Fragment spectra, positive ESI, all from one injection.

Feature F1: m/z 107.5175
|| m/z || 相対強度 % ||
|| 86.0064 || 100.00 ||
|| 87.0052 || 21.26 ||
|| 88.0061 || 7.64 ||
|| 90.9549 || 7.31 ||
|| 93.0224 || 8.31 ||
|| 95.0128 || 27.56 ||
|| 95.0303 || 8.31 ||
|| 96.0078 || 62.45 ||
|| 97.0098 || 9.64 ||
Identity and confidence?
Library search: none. Formula: undetermined. RT 12.6 min.

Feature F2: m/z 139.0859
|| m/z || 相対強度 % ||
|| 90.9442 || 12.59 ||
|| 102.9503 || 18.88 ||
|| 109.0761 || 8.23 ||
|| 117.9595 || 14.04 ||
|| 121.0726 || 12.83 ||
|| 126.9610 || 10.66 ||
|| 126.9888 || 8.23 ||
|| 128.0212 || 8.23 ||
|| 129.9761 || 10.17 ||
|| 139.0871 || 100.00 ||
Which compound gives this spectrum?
Ion formula probably C7H11N2O+. This scan alone may not settle the call. RT 10.4 min.

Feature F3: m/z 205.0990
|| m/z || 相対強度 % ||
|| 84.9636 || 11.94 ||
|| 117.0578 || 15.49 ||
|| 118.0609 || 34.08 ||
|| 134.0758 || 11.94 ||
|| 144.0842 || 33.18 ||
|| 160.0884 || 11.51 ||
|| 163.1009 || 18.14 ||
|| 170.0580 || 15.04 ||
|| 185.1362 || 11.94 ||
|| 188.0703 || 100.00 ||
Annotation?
Composition C11H13N2O2+; not identified further. This scan alone may not settle the call. RT 4.7 min.

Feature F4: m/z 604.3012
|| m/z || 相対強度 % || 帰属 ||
|| 136.0765 || 28.25 || C8H10NO+ ||
|| 169.1347 || 24.08 || C9H17N2O+ ||
|| 197.1296 || 12.85 || C10H17N2O2+ ||
|| 227.1046 || 18.91 || C13H13N3O+• ||
|| 233.1304 || 15.83 ||  ||
|| 261.1254 || 21.57 || C17H15N3+• ||
|| 360.1946 || 19.07 ||  ||
|| 441.2372 || 13.26 ||  ||
|| 489.2373 || 51.27 ||  ||
|| 604.3014 || 100.00 || C29H42N5O9+ (precursor) ||
What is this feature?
[M+H]+ of C29H41N5O9; probably beta-casochemotide-1, CC(C)C(NC(=O)C1CCCN1C(=O)C(N)Cc1ccc(O)cc1)C(=O)NC(CCC(=O)O)C(=O)N1CCCC1C(=O)O or a near isomer. Class: Polypeptides. RT 2.4 min.
Candidates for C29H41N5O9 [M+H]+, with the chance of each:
beta-casochemotide-1, CC(C)C(NC(=O)C1CCCN1C(=O)C(N)Cc1ccc(O)cc1)C(=O)NC(CCC(=O)O)C(=O)N1CCCC1C(=O)O 0.78
something else 0.22

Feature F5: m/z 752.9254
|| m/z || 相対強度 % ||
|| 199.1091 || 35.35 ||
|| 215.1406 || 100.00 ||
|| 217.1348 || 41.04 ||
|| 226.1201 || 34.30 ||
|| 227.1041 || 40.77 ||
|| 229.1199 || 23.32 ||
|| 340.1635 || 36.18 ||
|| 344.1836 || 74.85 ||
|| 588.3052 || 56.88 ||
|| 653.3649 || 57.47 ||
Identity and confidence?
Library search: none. Formula: undetermined. RT 2.7 min.

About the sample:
Source: Escherichia coli
Instrument: maXis 4G
Preparation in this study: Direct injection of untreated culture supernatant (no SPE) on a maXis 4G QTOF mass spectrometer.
Method: direct injection, maXis 4G
Extract: untreated, no SPE
Material: culture supernatant
Setting: American Gut bloom isolates
Study: AMG Bloom Attack untreated supernatant
